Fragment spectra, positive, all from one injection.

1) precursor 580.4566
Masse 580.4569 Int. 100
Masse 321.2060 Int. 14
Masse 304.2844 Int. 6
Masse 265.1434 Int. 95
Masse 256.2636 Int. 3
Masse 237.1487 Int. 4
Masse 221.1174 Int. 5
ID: Ion formula probably C34H62NO6+. This scan alone may not settle the call. Confidence 0.69. Elutes at 9.9 min.
Fragment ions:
  221.1174: C13H17O3+
  237.1487: C14H21O3+
  265.1434: C15H21O4+
  304.2844: C17H38NO3+
  321.2060: C19H29O4+
  580.4569: precursor

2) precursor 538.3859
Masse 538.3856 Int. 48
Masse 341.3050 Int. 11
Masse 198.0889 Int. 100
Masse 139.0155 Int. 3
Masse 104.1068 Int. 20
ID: Likely formula C27H56NO7P ([M+H]+, ion C27H57NO7P+). Likely class: Glycerophospholipids. Confidence 0.87. Elutes at 10.5 min.
Possible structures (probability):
  CCCCCCCCCCCCCCCCOCC(COP(=O)([O-])OCCC[N+](C)(C)C)OC(C)=O as [M+H]+, p=0.07
  CCCCCCCCCCCCCCCCOCC(COP(=O)(OC)OCC[N+](C)(C)C)OC(C)=O as [M]+, p=0.04
  CCCCCCCCCCCCCCCCCC(=O)OCC(O)COP(=O)([O-])OCCC[N+](C)(C)C as [M+H]+, p=0.04
  none of these, p=0.85
Fragment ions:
  104.1068: C5H14NO+
  198.0889: C6H17NO4P+
  341.3050: C21H41O3+
  538.3856: precursor

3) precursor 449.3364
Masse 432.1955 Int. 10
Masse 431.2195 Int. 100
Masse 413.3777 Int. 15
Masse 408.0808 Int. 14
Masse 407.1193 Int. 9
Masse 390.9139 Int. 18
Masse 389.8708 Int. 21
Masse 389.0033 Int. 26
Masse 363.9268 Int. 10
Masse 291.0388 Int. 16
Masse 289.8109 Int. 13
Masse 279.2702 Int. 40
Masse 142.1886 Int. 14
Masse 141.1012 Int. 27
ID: Ion formula probably C26H45N2O4+. This scan alone may not settle the call. Some main peaks are unassigned, so the spectrum may be mixed. Elutes at 10.8 min.

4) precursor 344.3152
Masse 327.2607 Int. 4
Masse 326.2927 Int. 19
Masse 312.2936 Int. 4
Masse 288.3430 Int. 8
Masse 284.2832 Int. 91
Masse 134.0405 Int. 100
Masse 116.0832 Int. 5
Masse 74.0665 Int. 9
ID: Ion formula probably C20H42NO3+. Elutes at 11.2 min.

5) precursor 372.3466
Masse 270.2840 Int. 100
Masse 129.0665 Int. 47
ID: Composition C22H46NO3+; not identified further. This scan alone may not settle the call. Some main peaks are unassigned, so the spectrum may be mixed. Elutes at 11.3 min.

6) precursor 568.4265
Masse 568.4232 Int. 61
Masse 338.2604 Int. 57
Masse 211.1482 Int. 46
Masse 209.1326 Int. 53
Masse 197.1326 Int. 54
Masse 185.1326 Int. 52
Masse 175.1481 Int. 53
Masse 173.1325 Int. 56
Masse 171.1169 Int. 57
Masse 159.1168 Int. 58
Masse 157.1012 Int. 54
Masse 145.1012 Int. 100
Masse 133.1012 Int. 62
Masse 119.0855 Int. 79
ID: Fragments with one fitting formula: 173.1325 C13H17+, 171.1169 C13H15+, 159.1168 C12H15+, 157.1012 C12H13+, 145.1012 C11H13+, 133.1012 C10H13+, 119.0855 C9H11+. Formula candidates: C36H59NO2P+, score 0.17. Elutes at 11.4 min.

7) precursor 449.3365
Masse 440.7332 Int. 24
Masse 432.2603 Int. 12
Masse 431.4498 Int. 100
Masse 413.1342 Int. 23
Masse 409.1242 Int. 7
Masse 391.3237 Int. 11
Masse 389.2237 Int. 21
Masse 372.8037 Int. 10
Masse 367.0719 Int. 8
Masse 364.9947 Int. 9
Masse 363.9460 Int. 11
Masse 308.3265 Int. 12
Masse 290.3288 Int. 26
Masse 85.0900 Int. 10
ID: Ion formula probably C26H45N2O4+. This scan alone may not settle the call. Some main peaks are unassigned, so the spectrum may be mixed. Elutes at 11.5 min.

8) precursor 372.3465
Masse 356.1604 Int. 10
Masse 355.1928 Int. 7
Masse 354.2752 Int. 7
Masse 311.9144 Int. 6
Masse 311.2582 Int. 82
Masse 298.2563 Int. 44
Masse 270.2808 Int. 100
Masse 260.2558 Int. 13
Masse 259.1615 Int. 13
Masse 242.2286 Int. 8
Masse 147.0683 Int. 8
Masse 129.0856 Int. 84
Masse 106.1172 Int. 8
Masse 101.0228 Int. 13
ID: Ion formula probably C22H46NO3+. Some main peaks are unassigned, so the spectrum may be mixed. Elutes at 11.6 min.

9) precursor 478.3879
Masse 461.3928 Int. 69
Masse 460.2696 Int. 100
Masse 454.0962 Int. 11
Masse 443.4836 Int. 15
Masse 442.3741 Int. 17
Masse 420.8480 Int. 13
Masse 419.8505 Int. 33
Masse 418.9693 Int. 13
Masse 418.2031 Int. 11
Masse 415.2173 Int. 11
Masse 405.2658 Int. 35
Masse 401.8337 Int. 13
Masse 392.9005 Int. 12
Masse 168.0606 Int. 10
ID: Ion formula probably C29H52NO4+. This scan alone may not settle the call. Some main peaks are unassigned, so the spectrum may be mixed. Elutes at 11.7 min.

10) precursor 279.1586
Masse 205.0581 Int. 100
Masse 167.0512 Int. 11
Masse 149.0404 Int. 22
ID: Ion formula probably C16H23O4+. Some main peaks are unassigned, so the spectrum may be mixed. Elutes at 11.7 min.

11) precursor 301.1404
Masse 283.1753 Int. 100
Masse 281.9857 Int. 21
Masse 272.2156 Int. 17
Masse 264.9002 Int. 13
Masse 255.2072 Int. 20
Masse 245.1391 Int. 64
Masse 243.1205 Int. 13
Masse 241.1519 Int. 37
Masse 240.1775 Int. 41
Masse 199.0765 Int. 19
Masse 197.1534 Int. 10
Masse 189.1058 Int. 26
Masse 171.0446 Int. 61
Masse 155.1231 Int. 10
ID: Composition C16H22NaO4+; not identified further. This scan alone may not settle the call. Elutes at 11.8 min.

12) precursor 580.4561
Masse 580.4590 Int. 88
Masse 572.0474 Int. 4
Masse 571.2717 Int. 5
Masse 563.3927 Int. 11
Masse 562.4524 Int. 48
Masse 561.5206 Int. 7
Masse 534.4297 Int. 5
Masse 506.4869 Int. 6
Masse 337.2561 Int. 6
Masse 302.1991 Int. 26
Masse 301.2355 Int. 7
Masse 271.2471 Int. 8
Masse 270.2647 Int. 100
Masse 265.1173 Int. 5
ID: Ion formula probably C34H62NO6+. Elutes at 12.1 min.

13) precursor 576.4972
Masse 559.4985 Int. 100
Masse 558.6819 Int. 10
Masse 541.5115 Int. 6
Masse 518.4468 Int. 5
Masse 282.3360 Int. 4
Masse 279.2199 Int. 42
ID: Ion formula probably C36H66NO4+. This scan alone may not settle the call. Elutes at 12.1 min.

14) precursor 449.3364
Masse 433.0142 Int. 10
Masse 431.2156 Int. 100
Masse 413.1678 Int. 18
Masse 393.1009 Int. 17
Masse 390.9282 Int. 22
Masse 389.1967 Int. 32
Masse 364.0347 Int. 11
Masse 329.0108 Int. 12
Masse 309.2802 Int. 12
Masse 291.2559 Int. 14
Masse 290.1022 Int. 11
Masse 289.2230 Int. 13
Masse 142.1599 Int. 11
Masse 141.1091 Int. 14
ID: Ion formula probably C26H45N2O4+. This scan alone may not settle the call. Some main peaks are unassigned, so the spectrum may be mixed. Elutes at 12.4 min.

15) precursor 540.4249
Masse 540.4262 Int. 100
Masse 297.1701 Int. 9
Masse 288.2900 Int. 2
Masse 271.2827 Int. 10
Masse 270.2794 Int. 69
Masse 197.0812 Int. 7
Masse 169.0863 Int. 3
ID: Ion formula probably C31H58NO6+. This scan alone may not settle the call. Confidence 0.80. Elutes at 12.9 min.
Fragment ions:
  169.0863: C9H13O3+
  197.0812: C10H13O4+
  270.2794: C17H36NO+
  297.1701: C16H25O5+
  540.4262: precursor

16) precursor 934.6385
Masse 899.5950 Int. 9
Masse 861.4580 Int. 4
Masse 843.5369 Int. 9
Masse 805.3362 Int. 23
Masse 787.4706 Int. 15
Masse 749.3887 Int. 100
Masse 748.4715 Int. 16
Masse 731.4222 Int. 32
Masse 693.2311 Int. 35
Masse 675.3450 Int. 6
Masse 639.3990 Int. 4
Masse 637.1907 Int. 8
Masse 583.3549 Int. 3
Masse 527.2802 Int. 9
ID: Ion formula probably C56H88NO10+. This scan alone may not settle the call. Some main peaks are unassigned, so the spectrum may be mixed. Elutes at 13.0 min.

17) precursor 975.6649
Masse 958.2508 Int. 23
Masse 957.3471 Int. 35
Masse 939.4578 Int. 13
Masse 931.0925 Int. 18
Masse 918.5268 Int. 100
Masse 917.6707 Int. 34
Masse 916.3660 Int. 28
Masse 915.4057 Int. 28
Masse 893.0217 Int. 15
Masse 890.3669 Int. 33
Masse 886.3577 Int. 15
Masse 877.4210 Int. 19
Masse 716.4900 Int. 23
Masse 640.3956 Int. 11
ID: Ion formula probably C58H91N2O10+. Another ion of the same compound would help confirm this. Some main peaks are unassigned, so the spectrum may be mixed. Elutes at 13.1 min.

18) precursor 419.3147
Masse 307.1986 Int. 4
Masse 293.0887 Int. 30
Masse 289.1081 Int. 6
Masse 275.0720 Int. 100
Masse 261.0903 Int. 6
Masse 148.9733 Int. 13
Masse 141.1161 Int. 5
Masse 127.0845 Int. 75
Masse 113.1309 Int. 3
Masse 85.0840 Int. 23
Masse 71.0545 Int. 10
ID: Composition C26H43O4+; not identified further. This scan alone may not settle the call. Some main peaks are unassigned, so the spectrum may be mixed. Elutes at 13.5 min.

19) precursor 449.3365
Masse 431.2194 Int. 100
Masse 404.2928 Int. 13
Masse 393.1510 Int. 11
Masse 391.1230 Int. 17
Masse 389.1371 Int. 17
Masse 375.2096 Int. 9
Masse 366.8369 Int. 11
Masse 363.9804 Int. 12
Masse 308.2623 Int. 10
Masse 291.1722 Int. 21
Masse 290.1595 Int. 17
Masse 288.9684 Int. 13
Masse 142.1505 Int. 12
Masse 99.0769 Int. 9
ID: Ion formula probably C26H45N2O4+. This scan alone may not settle the call. Some main peaks are unassigned, so the spectrum may be mixed. Elutes at 13.5 min.

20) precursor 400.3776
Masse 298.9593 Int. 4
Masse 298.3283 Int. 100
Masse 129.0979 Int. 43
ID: Composition C24H50NO3+; not identified further. Some main peaks are unassigned, so the spectrum may be mixed. Elutes at 13.8 min.

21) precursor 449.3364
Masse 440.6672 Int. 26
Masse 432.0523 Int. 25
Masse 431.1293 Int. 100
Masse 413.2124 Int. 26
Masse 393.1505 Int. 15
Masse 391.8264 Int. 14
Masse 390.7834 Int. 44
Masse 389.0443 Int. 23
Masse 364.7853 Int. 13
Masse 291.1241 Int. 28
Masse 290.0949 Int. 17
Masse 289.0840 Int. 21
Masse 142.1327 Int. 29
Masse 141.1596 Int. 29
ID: Ion formula probably C26H45N2O4+. This scan alone may not settle the call. Some main peaks are unassigned, so the spectrum may be mixed. Elutes at 13.9 min.

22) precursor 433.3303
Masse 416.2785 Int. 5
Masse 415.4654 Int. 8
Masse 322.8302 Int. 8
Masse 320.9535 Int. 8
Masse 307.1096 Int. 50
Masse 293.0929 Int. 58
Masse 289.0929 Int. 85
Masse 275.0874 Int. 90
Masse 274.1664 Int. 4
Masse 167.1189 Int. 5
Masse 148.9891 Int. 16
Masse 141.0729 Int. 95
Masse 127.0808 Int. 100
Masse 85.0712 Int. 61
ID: Ion formula probably C27H45O4+. This scan alone may not settle the call. Some main peaks are unassigned, so the spectrum may be mixed. Elutes at 13.9 min.

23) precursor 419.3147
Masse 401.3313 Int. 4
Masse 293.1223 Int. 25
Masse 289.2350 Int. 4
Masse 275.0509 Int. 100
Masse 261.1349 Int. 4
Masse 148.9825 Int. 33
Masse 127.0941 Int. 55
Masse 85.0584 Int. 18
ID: Composition C26H43O4+; not identified further. This scan alone may not settle the call. Some main peaks are unassigned, so the spectrum may be mixed. Elutes at 13.9 min.

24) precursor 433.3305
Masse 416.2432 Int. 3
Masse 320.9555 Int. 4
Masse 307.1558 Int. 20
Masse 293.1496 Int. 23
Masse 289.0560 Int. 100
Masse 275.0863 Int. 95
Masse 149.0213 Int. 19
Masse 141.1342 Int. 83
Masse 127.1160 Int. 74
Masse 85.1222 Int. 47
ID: Ion formula probably C27H45O4+. This scan alone may not settle the call. Some main peaks are unassigned, so the spectrum may be mixed. Elutes at 14.5 min.

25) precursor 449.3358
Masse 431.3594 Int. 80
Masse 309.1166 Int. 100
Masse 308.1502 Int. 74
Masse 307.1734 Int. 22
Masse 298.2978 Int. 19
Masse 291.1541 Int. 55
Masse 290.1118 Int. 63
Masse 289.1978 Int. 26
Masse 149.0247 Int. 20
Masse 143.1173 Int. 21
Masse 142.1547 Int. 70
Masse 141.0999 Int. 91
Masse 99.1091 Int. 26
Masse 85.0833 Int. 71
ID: Ion formula probably C26H45N2O4+. This scan alone may not settle the call. Some main peaks are unassigned, so the spectrum may be mixed. Elutes at 14.6 min.

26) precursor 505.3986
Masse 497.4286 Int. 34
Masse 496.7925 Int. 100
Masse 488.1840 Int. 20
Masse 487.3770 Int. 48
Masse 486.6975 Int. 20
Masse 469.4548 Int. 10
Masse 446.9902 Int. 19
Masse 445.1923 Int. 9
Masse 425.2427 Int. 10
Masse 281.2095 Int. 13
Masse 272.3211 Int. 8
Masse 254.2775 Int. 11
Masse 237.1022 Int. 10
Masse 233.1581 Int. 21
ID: Ion formula probably C30H53N2O4+. This scan alone may not settle the call. Some main peaks are unassigned, so the spectrum may be mixed. Elutes at 14.9 min.

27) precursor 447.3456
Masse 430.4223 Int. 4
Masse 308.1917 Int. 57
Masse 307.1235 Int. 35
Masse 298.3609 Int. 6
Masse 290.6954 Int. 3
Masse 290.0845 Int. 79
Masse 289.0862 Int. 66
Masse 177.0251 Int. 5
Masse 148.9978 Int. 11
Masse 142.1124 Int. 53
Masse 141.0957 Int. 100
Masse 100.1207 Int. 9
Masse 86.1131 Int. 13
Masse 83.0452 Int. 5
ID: Composition C28H47O4+; not identified further. This scan alone may not settle the call. Some main peaks are unassigned, so the spectrum may be mixed. Elutes at 14.9 min.

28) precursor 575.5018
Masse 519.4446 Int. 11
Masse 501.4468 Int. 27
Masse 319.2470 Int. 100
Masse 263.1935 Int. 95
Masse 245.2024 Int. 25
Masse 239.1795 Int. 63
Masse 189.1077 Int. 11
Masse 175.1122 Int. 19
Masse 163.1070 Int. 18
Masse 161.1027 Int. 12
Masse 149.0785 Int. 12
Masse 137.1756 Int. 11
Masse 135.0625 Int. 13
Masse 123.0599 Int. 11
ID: Composition C37H67O4+; not identified further. This scan alone may not settle the call. Some main peaks are unassigned, so the spectrum may be mixed. Elutes at 14.9 min.

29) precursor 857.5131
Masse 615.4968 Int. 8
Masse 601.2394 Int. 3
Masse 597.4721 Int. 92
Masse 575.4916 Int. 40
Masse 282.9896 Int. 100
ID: Ion formula probably C43H79NaO13P+. This scan alone may not settle the call. Confidence 0.72. Elutes at 15.0 min.
Fragment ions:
  597.4721: C35H65O7+

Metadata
Species: Homo sapiens
Extract: modified Folch chloroform/methanol
Material: plasma
Method: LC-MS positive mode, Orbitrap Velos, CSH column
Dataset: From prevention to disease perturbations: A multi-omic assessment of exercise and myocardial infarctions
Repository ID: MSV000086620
